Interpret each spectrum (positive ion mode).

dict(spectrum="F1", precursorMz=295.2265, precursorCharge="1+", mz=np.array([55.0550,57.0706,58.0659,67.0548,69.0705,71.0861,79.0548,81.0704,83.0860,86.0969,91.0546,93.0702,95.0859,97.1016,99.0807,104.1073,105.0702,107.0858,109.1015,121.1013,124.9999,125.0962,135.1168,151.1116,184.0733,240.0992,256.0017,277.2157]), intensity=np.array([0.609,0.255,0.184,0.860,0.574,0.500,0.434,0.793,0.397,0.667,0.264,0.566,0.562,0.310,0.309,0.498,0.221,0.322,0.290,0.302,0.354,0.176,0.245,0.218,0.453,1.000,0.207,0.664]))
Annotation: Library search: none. No formula scored well. Losses from the precursor: H2O to 277.2157. Small ions: 135.1168 C10H15+, 121.1013 C9H13+, 109.1015 C8H13+, 107.0858 C8H11+, 105.0702 C8H9+, 104.1073 C5H14NO+, 99.0807 C6H11O+, 97.1016 C7H13+, 95.0859 C7H11+, 93.0702 C7H9+, 91.0546 C7H7+, 86.0969 C5H12N+, 83.0860 C6H11+, 81.0704 C6H9+, 79.0548 C6H7+, 71.0861 C5H11+, 69.0705 C5H9+, 67.0548 C5H7+, 58.0659 C3H8N+, 57.0706 C4H9+, 55.0550 C4H7+. Commonly read as 104.1073 (choline), 91.0546 (benzyl or tropylium), though other structures fit. tR 171 s.

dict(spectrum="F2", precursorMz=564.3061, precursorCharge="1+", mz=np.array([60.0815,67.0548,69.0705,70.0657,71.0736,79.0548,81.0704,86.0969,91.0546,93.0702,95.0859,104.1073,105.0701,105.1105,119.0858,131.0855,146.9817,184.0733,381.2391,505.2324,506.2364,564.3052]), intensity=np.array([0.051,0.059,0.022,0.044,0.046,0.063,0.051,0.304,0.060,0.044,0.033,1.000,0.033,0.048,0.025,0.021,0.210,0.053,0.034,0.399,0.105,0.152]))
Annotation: Tentatively the lipid LPC 20:5 (C28H48NO7P, [M+Na]+). tR 170 s.
Peak formulas, by exact mass: 60.0815: C3H10N+ | 67.0548: C5H7+ | 70.0657: C4H8N+ | 79.0548: C6H7+ | 81.0704: C6H9+ | 86.0969: C5H12N+ | 91.0546: C7H7+ | 93.0702: C7H9+ | 104.1073: C5H14NO+ | 146.9817: C2H5NaO4P+ | 505.2324: C25H39NaO7P+ (C3H9N lost) | 564.3052: C28H48NNaO7P+ (precursor)

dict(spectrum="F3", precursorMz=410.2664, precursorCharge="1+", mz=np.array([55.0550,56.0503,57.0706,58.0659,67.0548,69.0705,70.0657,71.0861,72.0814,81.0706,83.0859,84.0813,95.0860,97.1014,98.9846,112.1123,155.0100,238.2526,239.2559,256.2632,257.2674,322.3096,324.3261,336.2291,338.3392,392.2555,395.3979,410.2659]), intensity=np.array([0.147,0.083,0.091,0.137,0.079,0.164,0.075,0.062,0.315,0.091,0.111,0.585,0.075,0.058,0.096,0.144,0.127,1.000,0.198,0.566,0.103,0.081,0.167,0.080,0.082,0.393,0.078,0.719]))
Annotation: Probably LPE O-14:1, C19H40NO6P, as [M+H]+. tR 172 s.
Peak formulas, by exact mass: 55.0550: C4H7+ | 56.0503: C3H6N+ | 57.0706: C4H9+ | 58.0659: C3H8N+ | 67.0548: C5H7+ | 69.0705: C5H9+ | 70.0657: C4H8N+ | 71.0861: C5H11+ | 72.0814: C4H10N+ | 81.0706: C6H9+ | 83.0859: C6H11+ | 84.0813: C5H10N+ | 95.0860: C7H11+ | 97.1014: C7H13+ | 98.9846: H4O4P+ | 112.1123: C7H14N+ | 155.0100: C3H8O5P+ | 238.2526: C16H32N+ | 256.2632: C16H34NO+ | 336.2291: C16H35NO4P+ (C3H6O2 lost) | 392.2555: C19H39NO5P+ (H2O lost) | 410.2659: C19H41NO6P+ (precursor)

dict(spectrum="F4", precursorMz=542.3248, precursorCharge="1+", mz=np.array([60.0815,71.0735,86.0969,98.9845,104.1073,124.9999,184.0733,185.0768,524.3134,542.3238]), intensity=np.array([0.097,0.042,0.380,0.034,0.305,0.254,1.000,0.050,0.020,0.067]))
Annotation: Best ion formula, uncertain: C26H50NNaO7P+. Another ion of the same compound would help confirm this. tR 170 s.
Peak formulas, by exact mass: 60.0815: C3H10N+ | 86.0969: C5H12N+ | 104.1073: C5H14NO+ | 542.3238: C26H50NNaO7P+ (precursor)

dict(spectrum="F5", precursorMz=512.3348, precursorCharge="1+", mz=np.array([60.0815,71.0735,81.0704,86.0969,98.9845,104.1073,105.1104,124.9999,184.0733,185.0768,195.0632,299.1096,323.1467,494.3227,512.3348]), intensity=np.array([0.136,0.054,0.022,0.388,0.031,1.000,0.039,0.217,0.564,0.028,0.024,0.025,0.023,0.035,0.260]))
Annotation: Tentatively the lipid LPC 16:0;O (C24H50NO8P, [M+H]+). tR 171 s.
Peak formulas, by exact mass: 60.0815: C3H10N+ | 86.0969: C5H12N+ | 104.1073: C5H14NO+ | 124.9999: C2H6O4P+ | 184.0733: C5H15NO4P+ | 512.3348: C24H51NO8P+ (precursor)

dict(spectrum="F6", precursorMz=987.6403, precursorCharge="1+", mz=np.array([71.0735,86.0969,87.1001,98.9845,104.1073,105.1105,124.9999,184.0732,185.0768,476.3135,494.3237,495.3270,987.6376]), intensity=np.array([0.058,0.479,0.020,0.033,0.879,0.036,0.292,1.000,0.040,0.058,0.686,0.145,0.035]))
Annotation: Best ion formula, uncertain: C48H97N2O14P2+. Likely class: Glycerophospholipids. tR 172 s.
Peak formulas, by exact mass: 86.0969: C5H12N+ | 104.1073: C5H14NO+ | 124.9999: C2H6O4P+ | 184.0732: C5H15NO4P+ | 476.3135: C24H47NO6P+ | 987.6376: C48H97N2O14P2+ (precursor)

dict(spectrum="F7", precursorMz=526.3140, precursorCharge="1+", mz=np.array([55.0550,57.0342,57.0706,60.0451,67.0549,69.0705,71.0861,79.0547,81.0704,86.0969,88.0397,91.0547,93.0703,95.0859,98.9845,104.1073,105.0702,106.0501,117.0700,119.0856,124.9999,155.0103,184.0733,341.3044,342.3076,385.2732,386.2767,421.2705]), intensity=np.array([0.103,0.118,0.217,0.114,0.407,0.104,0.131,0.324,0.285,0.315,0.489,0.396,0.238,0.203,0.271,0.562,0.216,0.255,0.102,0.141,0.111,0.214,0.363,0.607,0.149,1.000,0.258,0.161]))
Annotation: Tentatively the lipid LPS 18:0 (C24H48NO9P, [M+H]+). tR 172 s.
Peak formulas, by exact mass: 55.0550: C4H7+ | 57.0342: C3H5O+ | 57.0706: C4H9+ | 60.0451: C2H6NO+ | 67.0549: C5H7+ | 69.0705: C5H9+ | 71.0861: C5H11+ | 79.0547: C6H7+ | 81.0704: C6H9+ | 86.0969: C5H12N+ | 88.0397: C3H6NO2+ | 91.0547: C7H7+ | 93.0703: C7H9+ | 95.0859: C7H11+ | 98.9845: H4O4P+ | 104.1073: C5H14NO+ | 105.0702: C8H9+ | 106.0501: C3H8NO3+ | 117.0700: C9H9+ | 119.0856: C9H11+ | 124.9999: C2H6O4P+ | 155.0103: C3H8O5P+ | 184.0733: C5H15NO4P+ | 341.3044: C21H41O3+ | 385.2732: C18H42O6P+ | 421.2705: C21H42O6P+

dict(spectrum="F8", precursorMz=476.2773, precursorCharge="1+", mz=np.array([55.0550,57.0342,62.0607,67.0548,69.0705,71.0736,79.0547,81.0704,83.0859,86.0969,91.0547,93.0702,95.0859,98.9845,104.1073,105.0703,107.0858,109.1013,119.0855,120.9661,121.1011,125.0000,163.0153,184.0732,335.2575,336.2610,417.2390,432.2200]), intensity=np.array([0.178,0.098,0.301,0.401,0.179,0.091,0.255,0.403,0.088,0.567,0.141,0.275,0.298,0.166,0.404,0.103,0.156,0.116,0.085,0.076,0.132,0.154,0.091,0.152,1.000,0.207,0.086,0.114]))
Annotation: Best ion formula, uncertain: C21H44NNaO7P+. Another ion of the same compound would help confirm this. tR 170 s.
Peak formulas, by exact mass: 55.0550: C4H7+ | 57.0342: C3H5O+ | 62.0607: C2H8NO+ | 67.0548: C5H7+ | 69.0705: C5H9+ | 79.0547: C6H7+ | 81.0704: C6H9+ | 83.0859: C6H11+ | 86.0969: C5H12N+ | 91.0547: C7H7+ | 93.0702: C7H9+ | 95.0859: C7H11+ | 104.1073: C5H14NO+ | 105.0703: C8H9+ | 107.0858: C8H11+ | 109.1013: C8H13+ | 119.0855: C9H11+ | 121.1011: C9H13+ | 335.2575: C19H36NaO3+ | 417.2390: C19H39NaO6P+ (C2H5NO lost)

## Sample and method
Instrument: Q Exactive Plus
Preparation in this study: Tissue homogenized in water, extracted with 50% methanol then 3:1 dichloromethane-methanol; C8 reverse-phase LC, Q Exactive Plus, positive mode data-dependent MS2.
This injection: run type: pooled QC; method: C8 reverse phase, positive mode ddMS2, Q Exactive Plus
Dataset: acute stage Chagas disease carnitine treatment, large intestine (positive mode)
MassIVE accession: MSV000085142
